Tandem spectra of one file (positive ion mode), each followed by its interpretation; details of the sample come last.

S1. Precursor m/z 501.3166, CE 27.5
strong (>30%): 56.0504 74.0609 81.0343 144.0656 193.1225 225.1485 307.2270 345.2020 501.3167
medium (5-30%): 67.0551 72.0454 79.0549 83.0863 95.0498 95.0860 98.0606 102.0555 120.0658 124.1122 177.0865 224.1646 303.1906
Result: Small ions: 144.0656 C6H10NO3+, 124.1122 C8H14N+, 120.0658 C4H10NO3+, 102.0555 C4H8NO2+, 98.0606 C5H8NO+, 95.0860 C7H11+, 95.0498 C6H7O+, 79.0549 C6H7+. No confident formula. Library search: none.

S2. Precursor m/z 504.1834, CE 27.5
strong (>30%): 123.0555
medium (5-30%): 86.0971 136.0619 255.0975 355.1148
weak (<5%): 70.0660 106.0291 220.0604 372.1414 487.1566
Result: Small ions: 136.0619 C5H6N5+, 123.0555 C6H7N2O+, 86.0971 C5H12N+. Often a marker: 136.0619 (protonated adenine); isomers are possible. Candidate ion formulas, none certain: C21H26N7O8+ (90% of fragment height). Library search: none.

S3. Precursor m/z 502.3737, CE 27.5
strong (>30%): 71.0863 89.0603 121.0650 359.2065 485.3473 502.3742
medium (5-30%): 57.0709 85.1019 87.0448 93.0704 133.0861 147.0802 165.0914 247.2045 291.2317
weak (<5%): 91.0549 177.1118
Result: Tentatively CCCCCCCCCc1ccc(OCCOCCOCCOCCOCCOCCO)cc1 or a related isomer (C27H48O7, [M+NH4]+). Estimated probability 0.51.
Peaks:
502.3742 C27H52NO7+ precursor
485.3473 C27H49O7+ (loss of NH3)
359.2065 C18H31O7+
165.0914 C10H13O2+
147.0802 C10H11O+
121.0650 C8H9O+
93.0704 C7H9+
87.0448 C4H7O2+
85.1019 C6H13+
71.0863 C5H11+
57.0709 C4H9+
Chance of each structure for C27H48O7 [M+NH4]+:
CCCCCCC(C)(C)c1ccc(OCCOCCOCCOCCOCCOCCO)cc1, p=21%
CCCCCCCCCc1ccc(OCCOCCOCCOCCOCCOCCO)cc1, p=14%
other, p=65%

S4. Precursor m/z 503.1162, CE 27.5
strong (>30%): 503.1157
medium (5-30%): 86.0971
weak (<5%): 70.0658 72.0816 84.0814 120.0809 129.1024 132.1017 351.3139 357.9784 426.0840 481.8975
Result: Small ions: 132.1017 C6H14NO2+, 129.1024 C6H13N2O+, 120.0809 C8H10N+, 86.0971 C5H12N+, 84.0814 C5H10N+, 70.0658 C4H8N+. Often a marker: 120.0809 (phenylalanine immonium), 86.0971 (leucine or isoleucine immonium), 84.0814 (lysine or pipecolate immonium); isomers are possible. No confident formula. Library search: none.

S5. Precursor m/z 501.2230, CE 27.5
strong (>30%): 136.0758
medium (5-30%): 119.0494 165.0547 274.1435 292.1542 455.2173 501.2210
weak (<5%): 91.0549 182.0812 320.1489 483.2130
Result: [M+H]+ of C26H32N2O8; best candidate, uncertain: O=C(CCCCCCC(=O)NC(Cc1ccc(O)cc1)C(=O)O)NC(Cc1ccc(O)cc1)C(=O)O. Estimated probability 0.69.
Peaks:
501.2210 C26H33N2O8+ precursor
483.2130 C26H31N2O7+ (loss of H2O)
455.2173 C25H31N2O6+ (loss of CH2O2)
292.1542 C16H22NO4+
274.1435 C16H20NO3+
165.0547 C9H9O3+
136.0758 C8H10NO+
119.0494 C8H7O+
91.0549 C7H7+
Chance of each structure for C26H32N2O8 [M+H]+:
O=C(CCCCCCC(=O)NC(Cc1ccc(O)cc1)C(=O)O)NC(Cc1ccc(O)cc1)C(=O)O, p=69%
CC(OC(=O)C(N)Cc1ccc(O)cc1)C(=O)CCC(=O)C(C)OC(=O)C(N)Cc1ccc(O)cc1, p=10%
other, p=21%

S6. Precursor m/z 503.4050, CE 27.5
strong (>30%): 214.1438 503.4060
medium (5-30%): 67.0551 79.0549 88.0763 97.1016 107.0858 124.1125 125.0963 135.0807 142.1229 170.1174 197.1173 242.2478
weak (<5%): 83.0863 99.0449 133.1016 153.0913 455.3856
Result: Tentative composition C27H55N2O6+. Estimated probability 0.51.
Peaks:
503.4060 C27H55N2O6+ precursor
455.3856 C26H51N2O4+ (loss of CH4O2)
242.2478 C15H32NO+
214.1438 C11H20NO3+
197.1173 C11H17O3+
170.1174 C9H16NO2+
153.0913 C9H13O2+
142.1229 C8H16NO+
135.0807 C9H11O+
133.1016 C10H13+
125.0963 C8H13O+
124.1125 C8H14N+
107.0858 C8H11+
99.0449 C5H7O2+
97.1016 C7H13+
88.0763 C4H10NO+
83.0863 C6H11+
79.0549 C6H7+
67.0551 C5H7+

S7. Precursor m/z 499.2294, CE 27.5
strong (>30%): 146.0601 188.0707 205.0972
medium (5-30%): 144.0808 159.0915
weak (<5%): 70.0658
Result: Small ions: 159.0915 C10H11N2+, 144.0808 C10H10N+. Candidate ion formulas, none certain: C23H35N2O10+ (78% of fragment height). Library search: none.

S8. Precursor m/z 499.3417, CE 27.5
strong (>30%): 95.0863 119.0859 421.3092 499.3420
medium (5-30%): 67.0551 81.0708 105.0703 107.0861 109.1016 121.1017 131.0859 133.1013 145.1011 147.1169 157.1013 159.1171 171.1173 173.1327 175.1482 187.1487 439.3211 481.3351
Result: Ion formula C31H47O5+; adduct and structure open. Estimated probability 1.00.
Peaks:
499.3420 C31H47O5+ precursor
439.3211 C29H43O3+ (loss of C2H4O2)
187.1487 C14H19+
175.1482 C13H19+
173.1327 C13H17+
171.1173 C13H15+
159.1171 C12H15+
157.1013 C12H13+
147.1169 C11H15+
145.1011 C11H13+
133.1013 C10H13+
131.0859 C10H11+
121.1017 C9H13+
119.0859 C9H11+
109.1016 C8H13+
107.0861 C8H11+
105.0703 C8H9+
95.0863 C7H11+
81.0708 C6H9+
67.0551 C5H7+

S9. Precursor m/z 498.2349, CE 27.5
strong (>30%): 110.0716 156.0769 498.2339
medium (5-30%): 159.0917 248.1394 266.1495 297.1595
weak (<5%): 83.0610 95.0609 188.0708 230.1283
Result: Small ions: 159.0917 C10H11N2+, 156.0769 C6H10N3O2+, 110.0716 C5H8N3+. Often a marker: 159.0917 (tryptophan immonium), 110.0716 (histidine immonium); isomers are possible. Candidate ion formulas, none certain: C25H32N5O6+ (90% of fragment height). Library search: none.

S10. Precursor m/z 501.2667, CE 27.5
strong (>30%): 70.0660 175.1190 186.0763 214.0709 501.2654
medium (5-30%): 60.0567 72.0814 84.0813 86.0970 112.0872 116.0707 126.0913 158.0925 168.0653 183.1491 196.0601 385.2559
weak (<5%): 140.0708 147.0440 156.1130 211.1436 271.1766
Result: Small ions: 158.0925 C6H12N3O2+, 156.1130 C7H14N3O+, 140.0708 C7H10NO2+, 126.0913 C7H12NO+, 116.0707 C5H10NO2+, 112.0872 C5H10N3+, 86.0970 C5H12N+, 84.0813 C5H10N+, 72.0814 C4H10N+. Often a marker: 86.0970 (leucine or isoleucine immonium); isomers are possible. No confident formula. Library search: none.

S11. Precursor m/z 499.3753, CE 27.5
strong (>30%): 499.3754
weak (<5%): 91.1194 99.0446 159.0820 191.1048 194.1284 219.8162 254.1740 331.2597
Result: C30H52NaO4+; most likely C30H52O4 as [M+Na]+. No structure assigned.

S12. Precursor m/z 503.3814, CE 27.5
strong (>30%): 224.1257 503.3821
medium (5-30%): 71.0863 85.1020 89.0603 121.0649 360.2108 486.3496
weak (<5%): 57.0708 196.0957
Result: Small ions: 121.0649 C8H9O+, 89.0603 C4H9O2+. Often a marker: 89.0603 (polyethylene glycol unit); isomers are possible. No confident formula. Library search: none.

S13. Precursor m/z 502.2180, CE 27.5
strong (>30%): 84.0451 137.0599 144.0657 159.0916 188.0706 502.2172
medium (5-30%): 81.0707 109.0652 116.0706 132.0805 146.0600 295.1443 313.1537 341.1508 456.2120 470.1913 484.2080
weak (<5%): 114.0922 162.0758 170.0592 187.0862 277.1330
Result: Tentative composition C25H32N3O8+. Estimated probability 0.85.
Peaks:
502.2172 C25H32N3O8+ precursor
484.2080 C25H30N3O7+ (loss of H2O)
470.1913 C24H28N3O7+ (loss of CH4O)
456.2120 C24H30N3O6+ (loss of CH2O2)
341.1508 C19H21N2O4+
313.1537 C15H23NO6+•
295.1443 C18H19N2O2+
277.1330 C18H17N2O+
188.0706 C11H10NO2+
187.0862 C11H11N2O+
162.0758 C6H12NO4+
159.0916 C10H11N2+
146.0600 C9H8NO+
144.0657 C6H10NO3+
137.0599 C8H9O2+
132.0805 C9H10N+
116.0706 C5H10NO2+
114.0922 C6H12NO+
109.0652 C7H9O+
84.0451 C4H6NO+
81.0707 C6H9+

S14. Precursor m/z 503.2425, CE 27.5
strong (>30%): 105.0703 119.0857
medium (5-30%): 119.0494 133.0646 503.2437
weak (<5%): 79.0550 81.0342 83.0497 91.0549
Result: Candidate ion formulas, none certain: C31H35O6+ (90% of fragment height); C23H39N2O8S+ (92% of fragment height). Assuming C31H35O6+: peaks explained: 133.0646 C9H9O+, 119.0857 C9H11+, 119.0494 C8H7O+, 105.0703 C8H9+. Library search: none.

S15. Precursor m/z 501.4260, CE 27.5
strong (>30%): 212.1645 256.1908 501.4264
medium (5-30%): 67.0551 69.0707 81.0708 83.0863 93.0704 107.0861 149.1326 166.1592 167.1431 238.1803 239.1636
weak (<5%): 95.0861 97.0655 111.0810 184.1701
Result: Tentative composition C28H57N2O5+. Estimated probability 0.77.
Peaks:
501.4264 C28H57N2O5+ precursor
256.1908 C14H26NO3+
239.1636 C14H23O3+
238.1803 C14H24NO2+
212.1645 C12H22NO2+
184.1701 C11H22NO+
167.1431 C11H19O+
166.1592 C11H20N+
149.1326 C11H17+
111.0810 C7H11O+
107.0861 C8H11+
97.0655 C6H9O+
95.0861 C7H11+
93.0704 C7H9+
83.0863 C6H11+
81.0708 C6H9+
69.0707 C5H9+
67.0551 C5H7+

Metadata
Source given for the study: Astragalus membranaceus
MS platform: Q Exactive
Dataset: Reference metabolome of Astragalus membranaceus, several tissues, redundant spectra removed
